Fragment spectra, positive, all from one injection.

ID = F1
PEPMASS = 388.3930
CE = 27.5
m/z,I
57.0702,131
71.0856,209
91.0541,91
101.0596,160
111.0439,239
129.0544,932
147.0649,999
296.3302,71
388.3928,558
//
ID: Low-mass fragments fit 147.0649 C6H11O4+, 129.0544 C6H9O3+, 111.0439 C6H7O2+, 101.0596 C5H9O2+, 91.0541 C7H7+, 71.0856 C5H11+, 57.0702 C4H9+. The spectrum may be mixed. It comes off at 426 s.

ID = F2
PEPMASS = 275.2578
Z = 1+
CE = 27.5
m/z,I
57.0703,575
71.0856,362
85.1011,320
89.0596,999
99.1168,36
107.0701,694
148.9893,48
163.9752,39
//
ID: Likely 2-(2-dodecoxyethoxy)ethanol, CCCCCCCCCCCCOCCOCCO or a close isomer (C16H34O3, [M+H]+). It comes off at 428 s.
Candidates for C16H34O3 [M+H]+, with the chance of each: 0.77 2-(2-dodecoxyethoxy)ethanol, CCCCCCCCCCCCOCCOCCO | 0.23 none of these
Annotated peaks: 57.0703 = C4H9+ | 71.0856 = C5H11+ | 85.1011 = C6H13+ | 107.0701 = C4H11O3+

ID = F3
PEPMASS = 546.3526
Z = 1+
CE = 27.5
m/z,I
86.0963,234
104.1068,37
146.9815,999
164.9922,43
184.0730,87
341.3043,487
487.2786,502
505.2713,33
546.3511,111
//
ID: Ion C26H54NNaO7P+, likely [M+Na]+ of C26H54NO7P; structure open. It comes off at 429 s.
Annotated peaks: 86.0963 = C5H12N+ | 146.9815 = C2H5NaO4P+ | 164.9922 = C2H7NaO5P+ | 341.3043 = C21H41O3+ | 487.2786 = C23H45NaO7P+ (loss of C3H9N) | 546.3511 = precursor

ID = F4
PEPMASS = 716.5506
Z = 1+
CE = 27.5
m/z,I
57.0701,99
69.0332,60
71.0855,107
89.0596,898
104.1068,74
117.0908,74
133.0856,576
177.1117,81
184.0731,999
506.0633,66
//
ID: Low-mass fragments fit 133.0856 C6H13O3+, 117.0908 C6H13O2+, 104.1068 C5H14NO+, 89.0596 C4H9O2+, 71.0855 C5H11+, 69.0332 C4H5O+, 57.0701 C4H9+. Commonly read as 133.0856 (polyethylene glycol unit), 89.0596 (polyethylene glycol unit), though other structures fit. It comes off at 433 s.

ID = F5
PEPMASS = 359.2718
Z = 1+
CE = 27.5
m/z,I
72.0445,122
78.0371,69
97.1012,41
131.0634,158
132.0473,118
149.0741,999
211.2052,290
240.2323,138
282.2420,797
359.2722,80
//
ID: Ion C19H39N2O2S+, likely [M+H]+ of C19H38N2O2S; structure open. It comes off at 434 s.
Candidates for C19H38N2O2S [M+H]+, with the chance of each: 0.20 CCCCCCCCCCCCCC(=O)NCCC(=O)NCCS (in silico) | 0.80 none of these
Annotated peaks: 72.0445 = C3H6NO+ | 78.0371 = C2H8NS+ | 97.1012 = C7H13+ | 131.0634 = C5H11N2S+ | 132.0473 = C5H10NOS+ | 149.0741 = C5H13N2OS+ | 211.2052 = C14H27O+ | 240.2323 = C15H30NO+ | 282.2420 = C17H32NO2+ (loss of C2H7NS) | 359.2722 = precursor

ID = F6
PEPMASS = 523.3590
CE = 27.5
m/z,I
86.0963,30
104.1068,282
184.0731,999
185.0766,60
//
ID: Composition C26H53NO7P+; not identified further. The selected precursor is its M+1 isotope peak. It comes off at 438 s.

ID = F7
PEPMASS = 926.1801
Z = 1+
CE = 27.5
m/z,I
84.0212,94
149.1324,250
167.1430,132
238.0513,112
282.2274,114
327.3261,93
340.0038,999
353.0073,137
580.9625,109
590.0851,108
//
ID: Low-mass fragments fit 167.1430 C11H19O+, 149.1324 C11H17+. It comes off at 440 s.

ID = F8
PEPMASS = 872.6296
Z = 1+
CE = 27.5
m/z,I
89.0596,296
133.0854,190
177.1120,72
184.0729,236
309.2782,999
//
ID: Ion C44H90NO15+, likely [M+NH4]+ of C44H86O15; structure open. It comes off at 442 s.
Candidates for C44H86O15 [M+NH4]+, with the chance of each: 0.20 CCCCCCCCC=CCCCCCCCC(=O)OCCOCCOCCOCCOCCOCCOCCOCCOCCOCCOCCOCCOCCO (in silico) | 0.80 none of these
Annotated peaks: 89.0596 = C4H9O2+ | 133.0854 = C6H13O3+ | 177.1120 = C8H17O4+ | 309.2782 = C20H37O2+

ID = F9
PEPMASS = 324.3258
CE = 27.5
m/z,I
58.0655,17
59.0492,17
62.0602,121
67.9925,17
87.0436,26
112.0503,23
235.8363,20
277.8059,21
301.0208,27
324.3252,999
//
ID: Formula candidates: C21H42NO+ (37% of fragment height). If right, neutral C21H41NO, [M+H]+. If C21H42NO+: fragments: 62.0602 C2H8NO+, 59.0492 C3H7O+, 58.0655 C3H8N+. It comes off at 442 s.

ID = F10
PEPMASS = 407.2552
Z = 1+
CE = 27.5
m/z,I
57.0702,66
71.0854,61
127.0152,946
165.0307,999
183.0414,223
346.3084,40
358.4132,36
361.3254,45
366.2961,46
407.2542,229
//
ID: Formula candidates: C20H40O6P+ (75% of fragment height); C25H36NaO3+ (79% of fragment height). If right, neutral C20H39O6P, [M+H]+. If C20H40O6P+: peaks explained: 183.0414 C5H12O5P+, 165.0307 C5H10O4P+, 127.0152 C2H8O4P+, 71.0854 C5H11+, 57.0702 C4H9+. It comes off at 444 s.

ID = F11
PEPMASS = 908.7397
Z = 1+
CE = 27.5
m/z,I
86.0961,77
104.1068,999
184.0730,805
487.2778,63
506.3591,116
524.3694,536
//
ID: Low-mass fragments fit 104.1068 C5H14NO+, 86.0961 C5H12N+. Commonly read as 104.1068 (choline), though other structures fit. It comes off at 448 s.

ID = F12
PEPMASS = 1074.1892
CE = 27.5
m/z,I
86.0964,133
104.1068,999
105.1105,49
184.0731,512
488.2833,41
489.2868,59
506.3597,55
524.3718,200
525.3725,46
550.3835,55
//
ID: Low-mass fragments fit 104.1068 C5H14NO+, 86.0964 C5H12N+. Commonly read as 104.1068 (choline), though other structures fit. The spectrum may be mixed. It comes off at 449 s.

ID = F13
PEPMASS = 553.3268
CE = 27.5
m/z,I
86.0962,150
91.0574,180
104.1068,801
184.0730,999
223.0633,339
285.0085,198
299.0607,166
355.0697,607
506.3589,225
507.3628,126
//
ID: Low-mass fragments fit 104.1068 C5H14NO+, 86.0962 C5H12N+. Commonly read as 104.1068 (choline), though other structures fit. It comes off at 449 s.

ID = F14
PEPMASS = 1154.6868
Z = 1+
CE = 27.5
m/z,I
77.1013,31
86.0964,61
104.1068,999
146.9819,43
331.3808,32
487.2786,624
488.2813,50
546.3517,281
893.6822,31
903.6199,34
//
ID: Low-mass fragments fit 104.1068 C5H14NO+, 86.0964 C5H12N+. Commonly read as 104.1068 (choline), though other structures fit. It comes off at 449 s.

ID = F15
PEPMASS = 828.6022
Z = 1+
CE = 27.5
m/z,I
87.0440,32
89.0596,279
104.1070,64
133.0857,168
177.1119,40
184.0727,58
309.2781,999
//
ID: [M+NH4]+ of C42H82O14; a weak lead is CCCCCCCCC=CCCCCCCCC(=O)OCCOCCOCCOCCOCCOCCOCCOCCOCCOCCOCCOCCO or something close to it. It comes off at 450 s.
Candidates for C42H82O14 [M+NH4]+, with the chance of each: 0.67 CCCCCCCCC=CCCCCCCCC(=O)OCCOCCOCCOCCOCCOCCOCCOCCOCCOCCOCCOCCO | 0.33 none of these
Annotated peaks: 89.0596 = C4H9O2+ | 133.0857 = C6H13O3+ | 309.2781 = C20H37O2+

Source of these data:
MS platform: Thermo Q Exactive Orbitrap
This injection: run type: pooled QC; method: positive mode; sample source: Heart; treatment: Control Diet; material: Heart
Study: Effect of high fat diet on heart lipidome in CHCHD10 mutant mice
